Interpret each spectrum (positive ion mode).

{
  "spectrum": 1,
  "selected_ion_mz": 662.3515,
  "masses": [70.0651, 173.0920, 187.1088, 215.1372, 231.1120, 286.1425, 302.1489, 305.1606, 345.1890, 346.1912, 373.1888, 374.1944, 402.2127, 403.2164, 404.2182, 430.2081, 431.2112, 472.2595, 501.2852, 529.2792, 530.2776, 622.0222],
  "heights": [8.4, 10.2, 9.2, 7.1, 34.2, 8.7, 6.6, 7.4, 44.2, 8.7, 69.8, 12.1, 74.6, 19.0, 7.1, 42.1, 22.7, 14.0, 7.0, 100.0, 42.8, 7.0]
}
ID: Fragments with one fitting formula: 173.0920 C7H13N2O3+, 70.0651 C4H8N+. It comes off at 169 s.

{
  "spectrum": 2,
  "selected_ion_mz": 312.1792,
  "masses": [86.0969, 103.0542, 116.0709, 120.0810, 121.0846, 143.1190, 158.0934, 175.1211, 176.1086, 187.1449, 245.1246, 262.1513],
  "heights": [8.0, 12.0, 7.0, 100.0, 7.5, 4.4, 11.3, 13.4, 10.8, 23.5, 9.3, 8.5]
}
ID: Fragments with one fitting formula: 120.0810 C8H10N+, 116.0709 C5H10NO2+, 103.0542 C8H7+, 86.0969 C5H12N+. It comes off at 176 s.

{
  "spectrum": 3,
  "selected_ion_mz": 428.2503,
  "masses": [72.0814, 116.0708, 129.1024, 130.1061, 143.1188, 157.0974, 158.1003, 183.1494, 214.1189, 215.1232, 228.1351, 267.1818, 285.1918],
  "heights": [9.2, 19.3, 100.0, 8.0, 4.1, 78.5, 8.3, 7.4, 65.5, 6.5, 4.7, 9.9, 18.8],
  "assignment": ["C4H10N+", "C5H10NO2+", "C6H13N2O+", "", "C7H15N2O+", "C7H13N2O2+", "", "C10H19N2O+", "C9H16N3O3+", "", "C10H18N3O3+", "", "C13H25N4O3+"]
}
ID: [M+H]+ of C19H33N5O6; a weak lead is CC(C)C(NC(=O)CN)C(=O)NCC(=O)NC(C(=O)N1CCCC1C(=O)O)C(C)C or something close to it. Likely class: Polypeptides. It comes off at 177 s.
Candidates for C19H33N5O6 [M+H]+, with the chance of each: CC(C)C(NC(=O)CN)C(=O)NCC(=O)NC(C(=O)N1CCCC1C(=O)O)C(C)C, p=61%; not listed, p=39%

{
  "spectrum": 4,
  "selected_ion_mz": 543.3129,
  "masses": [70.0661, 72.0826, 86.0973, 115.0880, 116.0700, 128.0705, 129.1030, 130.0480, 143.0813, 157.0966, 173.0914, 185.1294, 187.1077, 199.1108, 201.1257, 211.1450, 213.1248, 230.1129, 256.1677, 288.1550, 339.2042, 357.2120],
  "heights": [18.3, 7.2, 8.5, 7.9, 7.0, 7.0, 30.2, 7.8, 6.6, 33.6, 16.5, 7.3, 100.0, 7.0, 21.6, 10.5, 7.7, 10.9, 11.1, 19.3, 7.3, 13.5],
  "assignment": ["C4H8N+", "", "C5H12N+", "", "C5H10NO2+", "C6H10NO2+", "C6H13N2O+", "", "C6H11N2O2+", "", "", "C9H17N2O2+", "C8H15N2O3+", "", "C12H15N3+•", "C11H19N2O2+", "C10H17N2O3+", "", "", "", "", ""]
}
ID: Ion C24H43N6O8+, likely [M+H]+ of C24H42N6O8; structure open. A better scan would help confirm this. It comes off at 170 s.

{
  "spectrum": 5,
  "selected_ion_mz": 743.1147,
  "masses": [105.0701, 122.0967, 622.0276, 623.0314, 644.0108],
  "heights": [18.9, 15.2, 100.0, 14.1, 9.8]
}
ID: Fragments with one fitting formula: 122.0967 C8H12N+, 105.0701 C8H9+. Tentative formulas, best first: C20H32N4O24P+ (score 0.26, explains 100%). It comes off at 58 s.

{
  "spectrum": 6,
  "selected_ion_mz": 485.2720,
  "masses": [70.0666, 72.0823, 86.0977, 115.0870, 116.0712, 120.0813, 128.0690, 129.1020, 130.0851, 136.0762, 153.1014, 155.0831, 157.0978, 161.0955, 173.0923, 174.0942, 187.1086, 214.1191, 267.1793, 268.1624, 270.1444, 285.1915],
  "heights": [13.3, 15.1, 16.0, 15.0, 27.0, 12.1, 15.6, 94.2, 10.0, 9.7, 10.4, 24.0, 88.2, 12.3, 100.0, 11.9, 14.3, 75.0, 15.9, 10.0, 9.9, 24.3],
  "assignment": ["", "", "", "C5H11N2O+", "C5H10NO2+", "C8H10N+", "", "C6H13N2O+", "", "C8H10NO+", "C6H11N5+•", "", "C7H13N2O2+", "C9H11N3+•", "C7H13N2O3+", "", "C8H15N2O3+", "C9H16N3O3+", "C8H23N6O4+", "C8H22N5O5+", "", "C13H25N4O3+"]
}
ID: Ion C21H37N6O7+, likely [M+H]+ of C21H36N6O7; structure open. Likely class: Polypeptides. It comes off at 173 s.
Candidates for C21H36N6O7 [M+H]+, with the chance of each: CC(C)C(NC(=O)CN)C(=O)NCC(=O)NC(C(=O)N1CCCC1C(=O)NCC(=O)O)C(C)C (in silico), p=19%; not listed, p=81%

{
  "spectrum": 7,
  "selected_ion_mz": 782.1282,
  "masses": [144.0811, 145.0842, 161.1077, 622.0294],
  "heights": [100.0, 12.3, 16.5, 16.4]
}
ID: Fragments with one fitting formula: 161.1077 C10H13N2+, 144.0811 C10H10N+. It comes off at 110 s.

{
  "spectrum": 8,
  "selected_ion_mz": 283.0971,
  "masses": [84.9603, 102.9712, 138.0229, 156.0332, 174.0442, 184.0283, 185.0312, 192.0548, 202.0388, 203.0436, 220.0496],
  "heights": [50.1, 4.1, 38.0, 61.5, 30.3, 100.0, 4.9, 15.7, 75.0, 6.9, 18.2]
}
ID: Likely calcium adduct ion: CaC11H19N2O4+. It comes off at 38 s.

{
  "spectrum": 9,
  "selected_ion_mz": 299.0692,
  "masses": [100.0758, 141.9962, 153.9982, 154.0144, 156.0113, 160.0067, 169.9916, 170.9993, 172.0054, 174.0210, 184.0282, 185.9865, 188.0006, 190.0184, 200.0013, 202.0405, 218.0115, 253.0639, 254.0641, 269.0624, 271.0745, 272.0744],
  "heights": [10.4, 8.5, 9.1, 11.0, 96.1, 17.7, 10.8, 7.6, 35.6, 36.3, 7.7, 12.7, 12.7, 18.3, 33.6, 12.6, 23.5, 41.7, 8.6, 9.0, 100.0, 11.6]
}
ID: Likely iron adduct ion: FeC11H19N2O4+. It comes off at 40 s.

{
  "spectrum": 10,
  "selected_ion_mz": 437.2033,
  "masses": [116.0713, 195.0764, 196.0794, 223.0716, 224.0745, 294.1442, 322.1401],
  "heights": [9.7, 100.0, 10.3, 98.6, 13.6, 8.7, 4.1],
  "assignment": ["C5H10NO2+", "C9H11N2O3+", "", "C10H11N2O4+", "", "C14H20N3O4+", "C15H20N3O5+"]
}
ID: Ion formula probably C20H29N4O7+. It comes off at 172 s.

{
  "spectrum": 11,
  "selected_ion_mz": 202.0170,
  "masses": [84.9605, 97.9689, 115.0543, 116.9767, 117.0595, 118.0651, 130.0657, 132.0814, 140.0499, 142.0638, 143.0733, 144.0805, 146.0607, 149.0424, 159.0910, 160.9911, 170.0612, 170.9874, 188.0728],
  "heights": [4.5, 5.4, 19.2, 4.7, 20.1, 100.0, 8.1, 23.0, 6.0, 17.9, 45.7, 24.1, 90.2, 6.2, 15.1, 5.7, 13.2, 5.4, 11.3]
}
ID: Not annotated. It comes off at 93 s.

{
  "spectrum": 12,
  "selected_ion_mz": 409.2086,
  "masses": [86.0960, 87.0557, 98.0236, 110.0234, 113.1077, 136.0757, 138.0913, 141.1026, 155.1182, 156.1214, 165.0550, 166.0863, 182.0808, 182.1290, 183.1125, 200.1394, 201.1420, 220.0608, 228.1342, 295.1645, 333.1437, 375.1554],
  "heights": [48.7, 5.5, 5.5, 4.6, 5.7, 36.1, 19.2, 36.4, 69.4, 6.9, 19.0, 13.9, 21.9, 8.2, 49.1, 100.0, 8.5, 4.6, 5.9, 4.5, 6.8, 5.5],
  "assignment": ["C5H12N+", "C3H7N2O+", "C4H4NO2+", "C5H4NO2+", "C6H13N2+", "C8H10NO+", "C8H12NO+", "C7H13N2O+", "C8H15N2O+", "", "C9H9O3+", "C9H12NO2+", "C9H12NO3+", "C9H16N3O+", "C9H15N2O2+", "C9H18N3O2+", "", "C11H10NO4+", "C10H18N3O3+", "C15H23N2O4+", "C17H21N2O5+ (C2H8N2O lost)", ""]
}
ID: [M+H]+ of C19H28N4O6; a weak lead is Asn-Leu-Tyr, CC(C)CC(NC(=O)C(N)CC(N)=O)C(=O)NC(Cc1ccc(O)cc1)C(=O)O or something close to it. Likely class: Polypeptides. It comes off at 174 s.
Candidates for C19H28N4O6 [M+H]+, with the chance of each: Asn-Leu-Tyr, CC(C)CC(NC(=O)C(N)CC(N)=O)C(=O)NC(Cc1ccc(O)cc1)C(=O)O, p=42%; Asn-Ile-Tyr, CCC(C)C(NC(=O)C(N)CC(N)=O)C(=O)NC(Cc1ccc(O)cc1)C(=O)O, p=10%; not listed, p=48%

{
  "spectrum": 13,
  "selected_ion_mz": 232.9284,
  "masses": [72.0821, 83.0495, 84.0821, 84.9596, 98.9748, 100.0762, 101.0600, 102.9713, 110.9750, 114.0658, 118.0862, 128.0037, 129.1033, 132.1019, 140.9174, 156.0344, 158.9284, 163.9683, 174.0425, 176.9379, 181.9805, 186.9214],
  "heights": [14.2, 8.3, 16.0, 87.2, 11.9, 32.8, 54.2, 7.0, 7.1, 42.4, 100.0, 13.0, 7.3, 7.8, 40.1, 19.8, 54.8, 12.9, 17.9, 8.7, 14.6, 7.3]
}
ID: Reads as inorganic or metal-containing ion. A better scan would help confirm this. It comes off at 15 s.

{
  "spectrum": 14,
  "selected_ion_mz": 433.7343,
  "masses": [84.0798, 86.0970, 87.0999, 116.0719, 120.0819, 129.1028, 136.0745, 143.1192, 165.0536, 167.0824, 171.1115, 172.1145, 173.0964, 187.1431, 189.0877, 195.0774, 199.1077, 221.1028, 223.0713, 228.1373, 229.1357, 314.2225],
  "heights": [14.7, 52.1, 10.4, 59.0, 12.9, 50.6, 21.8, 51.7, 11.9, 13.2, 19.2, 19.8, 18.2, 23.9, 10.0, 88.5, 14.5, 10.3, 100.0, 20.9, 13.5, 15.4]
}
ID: Fragments with one fitting formula: 143.1192 C7H15N2O+, 129.1028 C6H13N2O+, 120.0819 C8H10N+, 86.0970 C5H12N+. It comes off at 178 s.

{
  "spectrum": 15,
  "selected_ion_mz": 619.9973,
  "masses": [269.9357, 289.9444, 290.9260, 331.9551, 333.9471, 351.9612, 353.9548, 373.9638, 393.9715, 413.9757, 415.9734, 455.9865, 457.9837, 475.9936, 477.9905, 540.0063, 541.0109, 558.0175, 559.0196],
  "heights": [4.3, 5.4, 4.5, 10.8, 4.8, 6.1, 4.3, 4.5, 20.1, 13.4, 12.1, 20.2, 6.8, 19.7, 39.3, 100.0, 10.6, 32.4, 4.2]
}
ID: Reads as inorganic or metal-containing ion. It comes off at 168 s.

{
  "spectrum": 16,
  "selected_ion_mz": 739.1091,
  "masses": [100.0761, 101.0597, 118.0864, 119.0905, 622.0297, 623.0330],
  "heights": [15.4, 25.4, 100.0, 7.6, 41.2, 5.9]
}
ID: Fragments with one fitting formula: 118.0864 C5H12NO2+, 100.0761 C5H10NO+. It comes off at 18 s.

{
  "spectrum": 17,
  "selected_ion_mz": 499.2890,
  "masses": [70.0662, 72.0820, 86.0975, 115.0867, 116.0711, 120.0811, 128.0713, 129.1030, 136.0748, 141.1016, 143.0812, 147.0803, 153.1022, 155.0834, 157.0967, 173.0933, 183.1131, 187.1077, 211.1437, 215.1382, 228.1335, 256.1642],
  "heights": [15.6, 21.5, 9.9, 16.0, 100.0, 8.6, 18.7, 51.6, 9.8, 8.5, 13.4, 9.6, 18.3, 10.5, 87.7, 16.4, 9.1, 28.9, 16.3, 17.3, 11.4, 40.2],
  "assignment": ["C4H8N+", "", "C5H12N+", "C5H11N2O+", "C5H10NO2+", "C8H10N+", "C6H10NO2+", "C6H13N2O+", "", "", "C6H11N2O2+", "C10H11O+", "C8H13N2O+", "", "C7H13N2O2+", "C7H13N2O3+", "C9H15N2O2+", "C8H15N2O3+", "", "", "C8H16N6O2+•", "C10H20N6O2+•"]
}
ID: [M+H]+ of C22H38N6O7; a weak lead is CC(NC(=O)C(NC(=O)CNC(=O)C(NC(=O)CN)C(C)C)C(C)C)C(=O)N1CCCC1C(=O)O or something close to it. It comes off at 175 s.

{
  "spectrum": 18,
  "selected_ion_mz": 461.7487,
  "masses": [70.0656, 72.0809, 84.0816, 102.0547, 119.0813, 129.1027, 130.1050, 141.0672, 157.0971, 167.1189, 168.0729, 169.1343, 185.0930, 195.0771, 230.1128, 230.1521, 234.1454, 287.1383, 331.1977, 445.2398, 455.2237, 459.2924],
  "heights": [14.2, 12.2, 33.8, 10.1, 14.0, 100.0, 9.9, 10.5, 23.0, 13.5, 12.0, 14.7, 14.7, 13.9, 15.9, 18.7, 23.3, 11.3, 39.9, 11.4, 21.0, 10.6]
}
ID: Fragments with one fitting formula: 169.1343 C9H17N2O+, 167.1189 C9H15N2O+, 129.1027 C6H13N2O+, 119.0813 C4H11N2O2+, 102.0547 C4H8NO2+, 84.0816 C5H10N+, 72.0809 C4H10N+, 70.0656 C4H8N+. It comes off at 164 s.

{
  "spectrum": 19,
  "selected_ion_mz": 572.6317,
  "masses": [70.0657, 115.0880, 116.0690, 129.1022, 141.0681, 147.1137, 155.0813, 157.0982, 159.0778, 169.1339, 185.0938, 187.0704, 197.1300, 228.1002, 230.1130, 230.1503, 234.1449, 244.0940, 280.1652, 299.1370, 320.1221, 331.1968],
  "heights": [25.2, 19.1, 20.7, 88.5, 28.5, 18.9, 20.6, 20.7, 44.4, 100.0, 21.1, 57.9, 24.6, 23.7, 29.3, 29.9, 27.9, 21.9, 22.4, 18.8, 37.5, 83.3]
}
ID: Fragments with one fitting formula: 70.0657 C4H8N+. It comes off at 169 s.

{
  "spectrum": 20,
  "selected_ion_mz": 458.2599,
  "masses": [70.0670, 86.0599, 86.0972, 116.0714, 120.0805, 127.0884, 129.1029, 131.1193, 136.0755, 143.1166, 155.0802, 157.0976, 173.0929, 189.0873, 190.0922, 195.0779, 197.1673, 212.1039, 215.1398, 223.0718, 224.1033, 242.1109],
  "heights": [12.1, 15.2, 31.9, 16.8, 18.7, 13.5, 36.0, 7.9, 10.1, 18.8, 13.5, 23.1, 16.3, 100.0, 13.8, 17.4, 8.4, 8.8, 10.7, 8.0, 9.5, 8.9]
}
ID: Fragments with one fitting formula: 129.1029 C6H13N2O+, 120.0805 C8H10N+, 116.0714 C5H10NO2+, 86.0972 C5H12N+, 86.0599 C4H8NO+. It comes off at 171 s.

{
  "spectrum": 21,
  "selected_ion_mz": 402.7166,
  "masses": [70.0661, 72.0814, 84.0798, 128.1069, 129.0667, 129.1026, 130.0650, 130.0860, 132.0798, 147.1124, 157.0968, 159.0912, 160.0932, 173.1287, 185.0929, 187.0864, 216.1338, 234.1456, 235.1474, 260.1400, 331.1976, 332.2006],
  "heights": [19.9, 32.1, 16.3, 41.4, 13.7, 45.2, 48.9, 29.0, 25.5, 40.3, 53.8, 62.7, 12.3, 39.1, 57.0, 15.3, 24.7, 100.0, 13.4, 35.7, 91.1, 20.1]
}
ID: Fragments with one fitting formula: 159.0912 C10H11N2+, 147.1124 C6H15N2O2+, 130.0650 C9H8N+, 72.0814 C4H10N+, 70.0661 C4H8N+. It comes off at 174 s.

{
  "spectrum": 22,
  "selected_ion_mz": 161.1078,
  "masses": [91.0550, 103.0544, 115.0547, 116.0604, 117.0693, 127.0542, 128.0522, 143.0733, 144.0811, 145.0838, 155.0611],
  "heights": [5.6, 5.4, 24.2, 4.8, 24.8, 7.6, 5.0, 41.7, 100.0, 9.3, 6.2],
  "assignment": ["C7H7+ (C3H6N2 lost)", "C8H7+ (C2H6N2 lost)", "C9H7+ (CH6N2 lost)", "", "C9H9+ (CH4N2 lost)", "", "", "C10H9N+•", "C10H10N+ (NH3 lost)", "", ""]
}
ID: [M+H]+ of C10H12N2, probably Tryptamine, NCCc1c[nH]c2ccccc12. Likely class: Indoles and derivatives. It comes off at 112 s.
Candidates for C10H12N2 [M+H]+, with the chance of each: Tryptamine, NCCc1c[nH]c2ccccc12, p=83%; not listed, p=17%

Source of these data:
Sample origin: Acinonyx jubatus
Instrument: maXis
Method: C18 positive ESI maXis
Health: healthy
Time: Day 9
Material: feces
Treatment: diet change to new meat diet
Project: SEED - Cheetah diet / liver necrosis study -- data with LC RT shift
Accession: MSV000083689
